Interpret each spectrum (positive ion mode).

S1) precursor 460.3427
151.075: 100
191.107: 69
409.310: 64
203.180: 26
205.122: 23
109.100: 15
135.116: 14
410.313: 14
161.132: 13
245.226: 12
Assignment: Ion formula probably C28H46NO4+. (p = 0.65). RT 630 s.
Annotated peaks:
  m/z 245.226 C18H29+
  m/z 205.122 C13H17O2+
  m/z 203.180 C15H23+
  m/z 191.107 C12H15O2+
  m/z 151.075 C9H11O2+
  m/z 109.100 C8H13+

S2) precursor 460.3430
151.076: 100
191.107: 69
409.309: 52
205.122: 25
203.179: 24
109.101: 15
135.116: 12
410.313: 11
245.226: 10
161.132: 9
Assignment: Ion formula probably C28H46NO4+. (p = 0.65). RT 632 s.
Annotated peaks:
  m/z 245.226 C18H29+
  m/z 205.122 C13H17O2+
  m/z 203.179 C15H23+
  m/z 191.107 C12H15O2+
  m/z 151.076 C9H11O2+
  m/z 109.101 C8H13+

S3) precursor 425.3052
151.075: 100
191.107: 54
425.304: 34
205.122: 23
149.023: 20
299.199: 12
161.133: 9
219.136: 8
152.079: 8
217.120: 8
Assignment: Ion formula probably C28H41O3+. A better scan would help confirm this. (p = 0.89). RT 632 s.
Annotated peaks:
  m/z 425.304 C28H41O3+ (precursor)
  m/z 299.199 C20H27O2+
  m/z 205.122 C13H17O2+
  m/z 191.107 C12H15O2+
  m/z 151.075 C9H11O2+
  m/z 149.023 C8H5O3+

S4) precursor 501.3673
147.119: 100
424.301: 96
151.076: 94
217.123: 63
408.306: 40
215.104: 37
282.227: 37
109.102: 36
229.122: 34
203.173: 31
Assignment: Unknown. RT 633 s.

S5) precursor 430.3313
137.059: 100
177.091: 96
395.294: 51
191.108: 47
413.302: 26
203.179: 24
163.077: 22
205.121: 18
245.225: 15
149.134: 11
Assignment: Ion formula probably C27H44NO3+. A better scan would help confirm this. (p = 0.80). RT 640 s.
Annotated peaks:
  m/z 395.294 C27H39O2+
  m/z 205.121 C13H17O2+
  m/z 203.179 C15H23+
  m/z 177.091 C11H13O2+
  m/z 137.059 C8H9O2+

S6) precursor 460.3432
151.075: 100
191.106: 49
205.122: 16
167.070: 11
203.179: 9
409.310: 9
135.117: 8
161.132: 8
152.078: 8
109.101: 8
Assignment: Ion formula probably C28H46NO4+. (p = 0.65). RT 640 s.
Annotated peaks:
  m/z 205.122 C13H17O2+
  m/z 203.179 C15H23+
  m/z 191.106 C12H15O2+
  m/z 167.070 C9H11O3+
  m/z 151.075 C9H11O2+
  m/z 109.101 C8H13+

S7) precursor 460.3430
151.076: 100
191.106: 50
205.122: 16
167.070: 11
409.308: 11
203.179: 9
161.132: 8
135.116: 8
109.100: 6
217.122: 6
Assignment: Ion formula probably C28H46NO4+. (p = 0.65). RT 641 s.
Annotated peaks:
  m/z 217.122 C14H17O2+
  m/z 205.122 C13H17O2+
  m/z 203.179 C15H23+
  m/z 191.106 C12H15O2+
  m/z 167.070 C9H11O3+
  m/z 151.076 C9H11O2+
  m/z 109.100 C8H13+

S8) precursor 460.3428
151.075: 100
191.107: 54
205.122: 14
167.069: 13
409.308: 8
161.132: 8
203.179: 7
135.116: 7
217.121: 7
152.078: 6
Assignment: Ion formula probably C28H46NO4+. (p = 0.65). RT 641 s.
Annotated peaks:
  m/z 217.121 C14H17O2+
  m/z 205.122 C13H17O2+
  m/z 203.179 C15H23+
  m/z 191.107 C12H15O2+
  m/z 167.069 C9H11O3+
  m/z 151.075 C9H11O2+

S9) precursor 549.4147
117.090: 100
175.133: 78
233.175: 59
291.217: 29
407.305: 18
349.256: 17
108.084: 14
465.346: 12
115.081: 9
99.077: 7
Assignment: Ion formula probably C33H57O6+. (p = 0.60). RT 642 s.
Annotated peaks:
  m/z 233.175 C12H25O4+
  m/z 175.133 C9H19O3+
  m/z 117.090 C6H13O2+

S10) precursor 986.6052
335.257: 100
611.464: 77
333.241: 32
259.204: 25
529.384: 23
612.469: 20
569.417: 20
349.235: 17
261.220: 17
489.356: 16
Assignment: Unassigned. RT 646 s.

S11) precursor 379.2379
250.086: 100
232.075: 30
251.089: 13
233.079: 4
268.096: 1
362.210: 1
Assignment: [M+NH4]+ of C24H27NO2; best candidate, uncertain: Octocrylene, CCCCC(CC)COC(=O)C(C#N)=C(c1ccccc1)c1ccccc1. Class: Benzene and substituted derivatives. (p = 0.64). RT 647 s.
Annotated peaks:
  m/z 250.086 C16H12NO2+
Structure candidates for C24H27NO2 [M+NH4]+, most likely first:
  Octocrylene, CCCCC(CC)COC(=O)C(C#N)=C(c1ccccc1)c1ccccc1: 0.64
  other: 0.36

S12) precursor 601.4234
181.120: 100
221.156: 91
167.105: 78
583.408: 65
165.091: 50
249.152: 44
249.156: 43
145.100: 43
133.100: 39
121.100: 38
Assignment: Ion formula probably C40H57O4+. Another ion of the same compound would help confirm this. RT 650 s.

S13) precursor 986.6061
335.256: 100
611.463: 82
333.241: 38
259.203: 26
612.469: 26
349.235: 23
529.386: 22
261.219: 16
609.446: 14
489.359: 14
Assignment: Unknown. RT 651 s.

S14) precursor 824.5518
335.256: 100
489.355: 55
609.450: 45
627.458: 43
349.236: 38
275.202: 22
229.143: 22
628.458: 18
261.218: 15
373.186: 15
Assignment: Ion formula probably C45H78NO12+. (p = 0.56). RT 651 s.
Annotated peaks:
  m/z 628.458 C38H62NO6+
  m/z 627.458 C39H63O6+
  m/z 489.355 C30H49O5+
  m/z 373.186 C18H29O8+
  m/z 349.236 C21H33O4+
  m/z 335.256 C21H35O3+
  m/z 229.143 C12H21O4+

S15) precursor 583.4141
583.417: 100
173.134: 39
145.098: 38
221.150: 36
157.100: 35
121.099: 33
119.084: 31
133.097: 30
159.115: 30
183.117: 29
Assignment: Unassigned. RT 651 s.

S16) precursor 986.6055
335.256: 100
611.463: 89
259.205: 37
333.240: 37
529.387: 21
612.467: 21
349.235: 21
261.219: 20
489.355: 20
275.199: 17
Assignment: Unknown. RT 651 s.

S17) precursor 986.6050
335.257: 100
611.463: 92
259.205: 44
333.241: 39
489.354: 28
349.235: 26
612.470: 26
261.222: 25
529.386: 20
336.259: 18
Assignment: Not annotated. RT 653 s.

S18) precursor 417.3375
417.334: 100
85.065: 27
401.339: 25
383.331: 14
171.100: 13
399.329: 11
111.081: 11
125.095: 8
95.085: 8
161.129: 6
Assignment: Ion formula probably C27H45O3+. RT 657 s.

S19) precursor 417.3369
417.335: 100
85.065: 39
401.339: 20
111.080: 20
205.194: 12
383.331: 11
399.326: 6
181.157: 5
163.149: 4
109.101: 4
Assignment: Ion formula probably C27H45O3+. (p = 0.72). RT 660 s.
Annotated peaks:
  m/z 417.335 C27H45O3+ (precursor)
  m/z 399.326 C27H43O2+
  m/z 205.194 C15H25+
  m/z 181.157 C12H21O+
  m/z 163.149 C12H19+
  m/z 111.080 C7H11O+
  m/z 109.101 C8H13+
  m/z 85.065 C5H9O+

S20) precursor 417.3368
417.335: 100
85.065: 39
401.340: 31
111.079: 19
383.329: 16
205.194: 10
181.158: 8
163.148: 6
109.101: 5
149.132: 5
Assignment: Ion formula probably C27H45O3+. (p = 0.72). RT 661 s.
Annotated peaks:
  m/z 417.335 C27H45O3+ (precursor)
  m/z 181.158 C12H21O+
  m/z 163.148 C12H19+
  m/z 111.079 C7H11O+
  m/z 109.101 C8H13+
  m/z 85.065 C5H9O+

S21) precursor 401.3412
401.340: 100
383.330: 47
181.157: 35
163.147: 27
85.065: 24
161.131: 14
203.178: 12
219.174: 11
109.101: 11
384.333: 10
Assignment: Likely formula C27H44O2 ([M+H]+, ion C27H45O2+). (p = 0.84). RT 661 s.
Annotated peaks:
  m/z 401.340 C27H45O2+ (precursor)
  m/z 383.330 C27H43O+
  m/z 219.174 C15H23O+
  m/z 181.157 C12H21O+
  m/z 163.147 C12H19+
  m/z 109.101 C8H13+
  m/z 85.065 C5H9O+

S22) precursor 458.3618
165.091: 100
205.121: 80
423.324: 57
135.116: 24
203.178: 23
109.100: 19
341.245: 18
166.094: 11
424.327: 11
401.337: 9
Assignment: Likely formula C29H44O3 ([M+NH4]+, ion C29H48NO3+). Class: Prenol lipids. (p = 0.90). RT 665 s.
Annotated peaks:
  m/z 423.324 C29H43O2+
  m/z 205.121 C13H17O2+
  m/z 203.178 C15H23+
  m/z 165.091 C10H13O2+
  m/z 109.100 C8H13+

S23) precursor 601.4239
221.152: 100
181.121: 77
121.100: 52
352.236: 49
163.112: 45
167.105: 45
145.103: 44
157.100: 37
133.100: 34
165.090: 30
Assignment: Composition C40H57O4+; not identified further. A better scan would help confirm this. RT 665 s.

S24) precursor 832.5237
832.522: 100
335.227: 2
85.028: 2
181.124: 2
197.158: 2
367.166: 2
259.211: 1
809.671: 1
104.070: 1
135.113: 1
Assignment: Low-mass fragments fit 104.070 C4H10NO2+, 85.028 C4H5O2+. RT 665 s.

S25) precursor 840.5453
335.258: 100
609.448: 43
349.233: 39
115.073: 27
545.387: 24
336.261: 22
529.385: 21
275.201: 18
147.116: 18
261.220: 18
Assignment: Ion formula probably C45H78NO13+. (p = 0.56). RT 673 s.
Annotated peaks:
  m/z 529.385 C33H53O5+
  m/z 335.258 C21H35O3+
  m/z 261.220 C18H29O+
  m/z 147.116 C11H15+

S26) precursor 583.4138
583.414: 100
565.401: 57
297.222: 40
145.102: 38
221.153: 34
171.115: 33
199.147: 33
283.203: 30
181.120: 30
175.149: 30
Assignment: Composition C40H55O3+; not identified further. RT 674 s.

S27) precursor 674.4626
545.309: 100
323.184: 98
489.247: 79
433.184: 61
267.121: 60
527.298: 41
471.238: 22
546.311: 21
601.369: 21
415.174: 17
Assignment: Tentatively CC(C)(C)c1cc(CCC(=O)OCC(CO)(CO)COC(=O)CCc2cc(C(C)(C)C)c(O)c(C(C)(C)C)c2)cc(C(C)(C)C)c1O or a related isomer (C39H60O8, [M+NH4]+). Class: Benzene and substituted derivatives. (p = 0.52). RT 678 s.
Annotated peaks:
  m/z 545.309 C31H45O8+
  m/z 489.247 C27H37O8+
  m/z 433.184 C23H29O8+
  m/z 323.184 C18H27O5+
  m/z 267.121 C14H19O5+
Structure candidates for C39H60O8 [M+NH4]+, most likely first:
  CC(C)(C)c1cc(CCC(=O)OCC(CO)(CO)COC(=O)CCc2cc(C(C)(C)C)c(O)c(C(C)(C)C)c2)cc(C(C)(C)C)c1O: 0.43
  other: 0.57

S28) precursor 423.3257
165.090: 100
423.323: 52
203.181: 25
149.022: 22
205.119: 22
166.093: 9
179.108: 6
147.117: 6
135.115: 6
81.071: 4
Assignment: Ion formula probably C29H43O2+. May be an in-source fragment. (p = 0.79). RT 679 s.
Annotated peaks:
  m/z 423.323 C29H43O2+ (precursor)
  m/z 165.090 C10H13O2+
  m/z 147.117 C11H15+

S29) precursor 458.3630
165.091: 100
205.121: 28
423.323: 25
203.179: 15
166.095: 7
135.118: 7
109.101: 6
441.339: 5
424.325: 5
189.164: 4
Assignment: Ion formula probably C29H48NO3+. Another ion of the same compound would help confirm this. (p = 0.73). RT 681 s.
Annotated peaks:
  m/z 203.179 C15H23+
  m/z 189.164 C14H21+
  m/z 165.091 C10H13O2+
  m/z 109.101 C8H13+

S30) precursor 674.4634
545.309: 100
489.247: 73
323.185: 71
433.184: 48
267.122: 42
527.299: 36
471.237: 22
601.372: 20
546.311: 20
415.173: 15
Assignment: Tentatively CC(C)(C)c1cc(CCC(=O)OCC(CO)(CO)COC(=O)CCc2cc(C(C)(C)C)c(O)c(C(C)(C)C)c2)cc(C(C)(C)C)c1O or a related isomer (C39H60O8, [M+NH4]+). Class: Benzene and substituted derivatives. (p = 0.52). RT 681 s.
Annotated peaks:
  m/z 601.372 C35H53O8+
  m/z 545.309 C31H45O8+
  m/z 489.247 C27H37O8+
  m/z 433.184 C23H29O8+
  m/z 323.185 C18H27O5+
  m/z 267.122 C14H19O5+
Structure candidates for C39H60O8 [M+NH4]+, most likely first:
  CC(C)(C)c1cc(CCC(=O)OCC(CO)(CO)COC(=O)CCc2cc(C(C)(C)C)c(O)c(C(C)(C)C)c2)cc(C(C)(C)C)c1O: 0.43
  other: 0.57

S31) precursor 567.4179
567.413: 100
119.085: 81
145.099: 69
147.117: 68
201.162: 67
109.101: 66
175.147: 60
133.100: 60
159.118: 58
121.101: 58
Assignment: Low-mass fragments fit 147.117 C11H15+, 119.085 C9H11+, 109.101 C8H13+. RT 682 s.

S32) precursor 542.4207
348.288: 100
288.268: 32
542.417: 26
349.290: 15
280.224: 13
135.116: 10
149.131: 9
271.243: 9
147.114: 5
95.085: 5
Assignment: Ion formula probably C34H56NO4+. (p = 0.64). RT 684 s.
Annotated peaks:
  m/z 542.417 C34H56NO4+ (precursor)
  m/z 348.288 C22H38NO2+
  m/z 288.268 C20H34N+
  m/z 95.085 C7H11+

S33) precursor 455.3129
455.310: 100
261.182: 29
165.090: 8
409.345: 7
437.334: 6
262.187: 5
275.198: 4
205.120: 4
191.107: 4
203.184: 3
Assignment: Ion formula probably C27H44NaO4+. Class: Steroids and steroid derivatives. (p = 0.58). RT 687 s.
Annotated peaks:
  m/z 455.310 C27H44NaO4+ (precursor)
  m/z 275.198 C16H28NaO2+
  m/z 261.182 C15H26NaO2+
  m/z 205.120 C11H18NaO2+
  m/z 191.107 C12H15O2+
  m/z 165.090 C10H13O2+
Structure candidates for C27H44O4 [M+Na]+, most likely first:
  1alpha,23S,25-trihydroxycholecalciferol, C=C1C(=CC=C2CCCC3(C)C2CCC3C(C)CC(O)CC(C)(C)O)CC(O)CC1O: 0.06
  Calcitetrol, C=C1C(=CC=C2CCCC3(C)C2CCC3C(C)CCC(O)C(C)(C)O)CC(O)CC1O: 0.05
  other: 0.89

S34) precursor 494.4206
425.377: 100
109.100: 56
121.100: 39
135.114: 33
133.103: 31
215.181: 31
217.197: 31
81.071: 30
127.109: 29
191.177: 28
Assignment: Ion formula probably C30H56NO4+. Another ion of the same compound would help confirm this. RT 688 s.

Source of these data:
Species: Euphorbia hirta
Instrument: Maxis II q-TOF
Preparation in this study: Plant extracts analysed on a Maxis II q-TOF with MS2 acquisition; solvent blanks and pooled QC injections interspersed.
Data set: Various plant parts
Tags: Euphorbia, LC-MS
